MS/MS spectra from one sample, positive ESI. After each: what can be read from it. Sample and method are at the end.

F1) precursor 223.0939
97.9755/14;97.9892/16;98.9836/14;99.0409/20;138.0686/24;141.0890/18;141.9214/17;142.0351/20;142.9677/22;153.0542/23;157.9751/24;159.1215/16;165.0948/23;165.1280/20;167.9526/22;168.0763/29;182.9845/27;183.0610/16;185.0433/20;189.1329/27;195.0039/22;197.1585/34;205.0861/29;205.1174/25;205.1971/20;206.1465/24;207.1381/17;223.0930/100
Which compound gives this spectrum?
Tentative composition C10H16NaO4+. A better scan would help confirm this. Some main peaks are unassigned, so the spectrum may be mixed. tR 1.9 min.

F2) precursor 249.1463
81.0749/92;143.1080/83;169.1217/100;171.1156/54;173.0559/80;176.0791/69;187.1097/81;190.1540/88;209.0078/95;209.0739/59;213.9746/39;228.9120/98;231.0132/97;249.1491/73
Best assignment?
Composition C13H22NaO3+; not identified further. Another ion of the same compound would help confirm this. tR 2.0 min.

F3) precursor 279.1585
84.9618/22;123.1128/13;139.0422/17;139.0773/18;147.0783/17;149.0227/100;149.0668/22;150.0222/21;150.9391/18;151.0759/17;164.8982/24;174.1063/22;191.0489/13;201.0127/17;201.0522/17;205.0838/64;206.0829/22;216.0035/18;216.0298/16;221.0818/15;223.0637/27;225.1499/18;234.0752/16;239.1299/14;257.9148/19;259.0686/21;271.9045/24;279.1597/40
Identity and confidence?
Ion C16H23O4+, likely [M+H]+ of C16H22O4; structure open. Some main peaks are unassigned, so the spectrum may be mixed. tR 2.0 min.

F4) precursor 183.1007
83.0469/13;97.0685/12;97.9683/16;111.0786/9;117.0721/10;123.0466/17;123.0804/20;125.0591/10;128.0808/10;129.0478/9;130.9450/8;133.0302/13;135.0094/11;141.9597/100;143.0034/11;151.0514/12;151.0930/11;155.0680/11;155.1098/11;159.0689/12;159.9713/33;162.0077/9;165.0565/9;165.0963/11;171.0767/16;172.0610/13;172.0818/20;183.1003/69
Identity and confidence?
Composition C10H15O3+; not identified further. A better scan would help confirm this. Some main peaks are unassigned, so the spectrum may be mixed. tR 2.0 min.

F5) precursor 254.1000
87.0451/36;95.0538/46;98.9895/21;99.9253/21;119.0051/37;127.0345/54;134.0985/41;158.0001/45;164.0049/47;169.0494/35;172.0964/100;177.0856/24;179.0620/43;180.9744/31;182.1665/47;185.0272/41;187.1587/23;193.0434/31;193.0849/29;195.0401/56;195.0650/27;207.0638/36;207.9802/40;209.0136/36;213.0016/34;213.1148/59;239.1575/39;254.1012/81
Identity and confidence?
Tentative composition C10H17NNaO5+. Another ion of the same compound would help confirm this. Some main peaks are unassigned, so the spectrum may be mixed. tR 2.0 min.

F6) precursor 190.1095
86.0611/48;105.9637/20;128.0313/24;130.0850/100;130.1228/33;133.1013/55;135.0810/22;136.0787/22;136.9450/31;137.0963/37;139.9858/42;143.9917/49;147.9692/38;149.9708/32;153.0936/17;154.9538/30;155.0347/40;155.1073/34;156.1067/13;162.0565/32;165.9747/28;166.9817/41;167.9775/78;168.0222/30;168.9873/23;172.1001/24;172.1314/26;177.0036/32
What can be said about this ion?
Mass differences fit 3 H2O to 136.0787. By mass alone: 135.0810 C9H11O+, 133.1013 C10H13+. tR 2.0 min.

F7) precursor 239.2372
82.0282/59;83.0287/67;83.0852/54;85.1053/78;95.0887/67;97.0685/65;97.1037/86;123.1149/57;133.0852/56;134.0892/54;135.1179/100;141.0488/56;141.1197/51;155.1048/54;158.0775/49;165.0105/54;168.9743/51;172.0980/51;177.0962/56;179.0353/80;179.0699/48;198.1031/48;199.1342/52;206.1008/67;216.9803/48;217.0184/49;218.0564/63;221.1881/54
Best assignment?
Tentative composition C16H31O+. Some main peaks are unassigned, so the spectrum may be mixed. tR 2.0 min.

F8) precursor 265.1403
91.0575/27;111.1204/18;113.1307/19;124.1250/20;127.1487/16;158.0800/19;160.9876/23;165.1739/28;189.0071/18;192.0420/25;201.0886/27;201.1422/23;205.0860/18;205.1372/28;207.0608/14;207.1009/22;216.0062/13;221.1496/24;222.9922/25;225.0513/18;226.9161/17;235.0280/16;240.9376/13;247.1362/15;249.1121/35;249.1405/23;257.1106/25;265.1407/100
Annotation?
Mass differences fit CO2 to 221.1496. By mass alone: 127.1487 C9H19+. tR 2.0 min.

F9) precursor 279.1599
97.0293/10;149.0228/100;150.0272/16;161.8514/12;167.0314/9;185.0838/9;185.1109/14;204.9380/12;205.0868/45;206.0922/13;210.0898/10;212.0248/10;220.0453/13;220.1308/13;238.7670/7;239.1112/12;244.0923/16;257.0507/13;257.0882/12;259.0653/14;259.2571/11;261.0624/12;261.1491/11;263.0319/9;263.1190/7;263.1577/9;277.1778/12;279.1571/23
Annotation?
Tentatively Dibutyl phthalate, CCCCOC(=O)c1ccccc1C(=O)OCCCC or a related isomer (C16H22O4, [M+H]+). tR 2.1 min.

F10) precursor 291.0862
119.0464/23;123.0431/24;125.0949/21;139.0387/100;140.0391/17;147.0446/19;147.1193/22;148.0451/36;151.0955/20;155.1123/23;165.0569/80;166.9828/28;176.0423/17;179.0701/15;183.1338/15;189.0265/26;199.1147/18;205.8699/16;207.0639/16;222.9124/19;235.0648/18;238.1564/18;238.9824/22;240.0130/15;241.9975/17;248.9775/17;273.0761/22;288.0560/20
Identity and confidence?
Mass differences fit H2O to 273.0761. tR 2.1 min.

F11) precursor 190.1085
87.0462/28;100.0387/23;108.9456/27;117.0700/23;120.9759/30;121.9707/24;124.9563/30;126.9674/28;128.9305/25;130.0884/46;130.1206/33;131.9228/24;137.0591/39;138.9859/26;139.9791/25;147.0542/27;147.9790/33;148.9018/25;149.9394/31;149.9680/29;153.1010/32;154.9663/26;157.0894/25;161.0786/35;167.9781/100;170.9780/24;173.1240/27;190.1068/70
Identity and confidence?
Tentative composition C8H16NO4+. A better scan would help confirm this. Some main peaks are unassigned, so the spectrum may be mixed. tR 2.1 min.

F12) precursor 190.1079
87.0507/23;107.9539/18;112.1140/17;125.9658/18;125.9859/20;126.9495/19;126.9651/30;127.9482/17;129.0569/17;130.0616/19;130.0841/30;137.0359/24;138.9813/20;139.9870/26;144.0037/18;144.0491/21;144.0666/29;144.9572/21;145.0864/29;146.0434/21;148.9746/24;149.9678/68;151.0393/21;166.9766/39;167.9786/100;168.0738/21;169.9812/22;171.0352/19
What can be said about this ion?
Tentative composition C8H16NO4+. Some main peaks are unassigned, so the spectrum may be mixed. tR 2.2 min.

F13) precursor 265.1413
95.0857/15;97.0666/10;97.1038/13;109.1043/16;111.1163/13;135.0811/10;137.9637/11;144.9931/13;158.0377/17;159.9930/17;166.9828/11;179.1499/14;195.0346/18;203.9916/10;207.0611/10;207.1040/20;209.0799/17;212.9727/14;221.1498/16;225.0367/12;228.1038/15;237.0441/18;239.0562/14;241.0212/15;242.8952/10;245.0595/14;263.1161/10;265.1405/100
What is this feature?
Tentative composition C13H22NaO4+. Another ion of the same compound would help confirm this. Some main peaks are unassigned, so the spectrum may be mixed. tR 2.2 min.

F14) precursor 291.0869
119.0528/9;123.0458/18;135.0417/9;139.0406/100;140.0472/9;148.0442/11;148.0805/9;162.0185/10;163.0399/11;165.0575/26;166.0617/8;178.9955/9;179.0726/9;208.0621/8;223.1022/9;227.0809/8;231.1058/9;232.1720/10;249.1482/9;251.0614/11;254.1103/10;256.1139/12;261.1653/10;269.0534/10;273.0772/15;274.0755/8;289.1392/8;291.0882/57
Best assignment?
Composition C15H15O6+; not identified further. Some main peaks are unassigned, so the spectrum may be mixed. tR 2.2 min.

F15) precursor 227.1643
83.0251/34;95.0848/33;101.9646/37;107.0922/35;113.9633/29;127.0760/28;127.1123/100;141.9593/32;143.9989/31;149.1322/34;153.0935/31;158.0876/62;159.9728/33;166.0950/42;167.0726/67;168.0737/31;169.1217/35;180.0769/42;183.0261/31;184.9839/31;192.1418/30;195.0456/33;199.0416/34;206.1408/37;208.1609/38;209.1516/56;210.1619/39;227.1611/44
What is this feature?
Composition C13H23O3+; not identified further. Some main peaks are unassigned, so the spectrum may be mixed. tR 2.2 min.

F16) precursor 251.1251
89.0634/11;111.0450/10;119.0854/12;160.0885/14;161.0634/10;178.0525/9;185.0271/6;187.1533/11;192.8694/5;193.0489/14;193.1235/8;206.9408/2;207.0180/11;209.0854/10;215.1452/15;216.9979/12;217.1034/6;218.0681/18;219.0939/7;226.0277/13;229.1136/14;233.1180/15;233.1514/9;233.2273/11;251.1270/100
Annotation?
Tentative composition C12H20NaO4+. A better scan would help confirm this. tR 2.2 min.

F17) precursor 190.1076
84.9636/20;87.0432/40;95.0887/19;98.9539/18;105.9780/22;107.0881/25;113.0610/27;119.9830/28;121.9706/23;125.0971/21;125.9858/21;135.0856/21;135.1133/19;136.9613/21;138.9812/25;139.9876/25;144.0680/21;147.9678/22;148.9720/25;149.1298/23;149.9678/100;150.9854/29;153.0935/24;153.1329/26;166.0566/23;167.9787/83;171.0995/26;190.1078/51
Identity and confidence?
Tentative composition C8H16NO4+. Some main peaks are unassigned, so the spectrum may be mixed. tR 2.2 min.

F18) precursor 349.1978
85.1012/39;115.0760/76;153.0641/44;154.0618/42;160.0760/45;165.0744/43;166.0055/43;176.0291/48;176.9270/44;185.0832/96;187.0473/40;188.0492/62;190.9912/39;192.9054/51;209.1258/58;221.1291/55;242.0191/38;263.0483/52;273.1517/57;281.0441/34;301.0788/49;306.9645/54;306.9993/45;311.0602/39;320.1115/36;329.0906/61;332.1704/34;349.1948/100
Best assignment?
Mass differences fit NH3 to 332.1704. By mass alone: 115.0760 C6H11O2+, 85.1012 C6H13+. tR 2.2 min.

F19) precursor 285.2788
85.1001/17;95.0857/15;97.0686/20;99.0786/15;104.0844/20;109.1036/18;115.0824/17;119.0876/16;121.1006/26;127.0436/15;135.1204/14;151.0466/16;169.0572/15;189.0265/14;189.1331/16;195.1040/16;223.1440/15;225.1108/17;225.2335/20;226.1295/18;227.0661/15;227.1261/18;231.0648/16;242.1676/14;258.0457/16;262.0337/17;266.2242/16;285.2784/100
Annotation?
Tentative composition C18H37O2+. Some main peaks are unassigned, so the spectrum may be mixed. tR 2.2 min.

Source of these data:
Organism or sample type: Homo sapiens
MS platform: maXis
Preparation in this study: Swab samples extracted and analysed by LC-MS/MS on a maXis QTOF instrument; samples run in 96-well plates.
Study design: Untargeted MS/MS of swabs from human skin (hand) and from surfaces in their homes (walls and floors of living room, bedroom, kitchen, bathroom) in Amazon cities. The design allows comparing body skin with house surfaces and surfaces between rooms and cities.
Material: skin of right hand
Dataset: Amazon skin and environmental samples
Keywords: Amazon, skin, environment
